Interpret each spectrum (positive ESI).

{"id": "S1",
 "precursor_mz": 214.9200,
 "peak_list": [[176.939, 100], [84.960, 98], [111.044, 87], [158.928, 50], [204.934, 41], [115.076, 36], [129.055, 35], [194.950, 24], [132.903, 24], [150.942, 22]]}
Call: Reads as inorganic or metal-containing ion. A better scan would help confirm this. Confidence 0.78. RT 13.2 min.

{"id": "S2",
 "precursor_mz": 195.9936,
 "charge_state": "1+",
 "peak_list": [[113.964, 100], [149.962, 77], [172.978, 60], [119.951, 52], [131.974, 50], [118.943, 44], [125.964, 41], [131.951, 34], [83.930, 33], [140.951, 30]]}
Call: Reads as inorganic or metal-containing ion. Confidence 0.80. RT 13.2 min.

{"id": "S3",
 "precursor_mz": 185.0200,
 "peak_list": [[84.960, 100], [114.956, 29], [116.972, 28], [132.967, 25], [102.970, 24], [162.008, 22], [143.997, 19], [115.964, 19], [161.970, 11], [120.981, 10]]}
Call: Reads as inorganic or metal-containing ion. Confidence 0.80. RT 13.2 min.

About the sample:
Source given for the study: environmental samples
MS platform: Q Exactive
Study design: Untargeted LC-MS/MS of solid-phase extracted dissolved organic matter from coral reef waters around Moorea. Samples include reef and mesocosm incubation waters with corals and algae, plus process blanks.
Setting: coral reef, Moorea
Material: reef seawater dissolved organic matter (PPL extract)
Extract: solid-phase extraction (PPL)
Project: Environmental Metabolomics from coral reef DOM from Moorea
